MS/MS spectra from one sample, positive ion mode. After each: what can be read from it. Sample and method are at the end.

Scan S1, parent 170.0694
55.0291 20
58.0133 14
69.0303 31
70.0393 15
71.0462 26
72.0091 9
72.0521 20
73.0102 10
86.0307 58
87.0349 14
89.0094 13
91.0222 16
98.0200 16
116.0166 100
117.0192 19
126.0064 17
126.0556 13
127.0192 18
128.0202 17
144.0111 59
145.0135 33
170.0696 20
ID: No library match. No formula scored well. Fragments with one fitting formula: 55.0291 C2H3N2+. RT = 67 s

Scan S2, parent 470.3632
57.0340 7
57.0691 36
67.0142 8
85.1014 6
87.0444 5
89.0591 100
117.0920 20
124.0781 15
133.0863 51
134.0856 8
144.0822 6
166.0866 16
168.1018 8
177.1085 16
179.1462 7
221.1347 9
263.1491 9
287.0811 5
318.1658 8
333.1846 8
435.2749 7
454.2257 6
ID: [M+NH4]+ of C23H48O8; best candidate, uncertain: CCCCCCCCCOCCOCCOCCOCCOCCOCCOCCO. A better scan would help confirm this. Confidence 0.50. RT = 136 s.
Assigned peaks: 168.1018 C9H14NO2+; 166.0866 C9H12NO2+; 133.0863 C6H13O3+; 117.0920 C6H13O2+; 89.0591 C4H9O2+; 87.0444 C4H7O2+; 85.1014 C6H13+; 57.0691 C4H9+; 57.0340 C3H5O+
Chance of each structure for C23H48O8 [M+NH4]+: 50% CCCCCCCCCOCCOCCOCCOCCOCCOCCOCCO; 50% something else

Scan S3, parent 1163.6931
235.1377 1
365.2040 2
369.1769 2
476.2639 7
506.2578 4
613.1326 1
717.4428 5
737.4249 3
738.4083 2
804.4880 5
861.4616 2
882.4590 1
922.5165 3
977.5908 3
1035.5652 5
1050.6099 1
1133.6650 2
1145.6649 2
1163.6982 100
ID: Best ion formula, uncertain: C60H92N12NaO10+. Another ion of the same compound would help confirm this. Confidence 0.84. RT = 163 s

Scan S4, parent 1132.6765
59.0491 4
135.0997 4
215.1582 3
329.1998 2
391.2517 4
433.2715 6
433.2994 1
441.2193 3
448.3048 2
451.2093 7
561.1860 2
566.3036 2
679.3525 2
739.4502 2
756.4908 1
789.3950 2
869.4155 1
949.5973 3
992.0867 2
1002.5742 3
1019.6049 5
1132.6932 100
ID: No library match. No formula scored well. Fragments with one fitting formula: 135.0997 C6H15O3+, 59.0491 C3H7O+. RT = 168 s

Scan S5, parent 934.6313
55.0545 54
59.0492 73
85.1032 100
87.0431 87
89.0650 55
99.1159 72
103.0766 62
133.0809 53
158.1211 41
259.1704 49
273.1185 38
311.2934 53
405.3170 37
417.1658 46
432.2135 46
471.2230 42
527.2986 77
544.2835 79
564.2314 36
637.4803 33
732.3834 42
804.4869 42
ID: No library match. No formula scored well. Fragments with one fitting formula: 103.0766 C5H11O2+, 99.1159 C7H15+, 87.0431 C4H7O2+, 59.0492 C3H7O+, 55.0545 C4H7+. RT = 191 s

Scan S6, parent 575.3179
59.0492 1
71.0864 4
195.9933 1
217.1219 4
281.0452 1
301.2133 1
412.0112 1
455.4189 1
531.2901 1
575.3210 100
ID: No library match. Formula candidates: C25H52O12P+ 0.19. Fragments with one fitting formula: 71.0864 C5H11+, 59.0492 C3H7O+. RT = 192 s

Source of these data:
Organism: Antarctic bacteria
Instrument: Agilent QTOF
Title: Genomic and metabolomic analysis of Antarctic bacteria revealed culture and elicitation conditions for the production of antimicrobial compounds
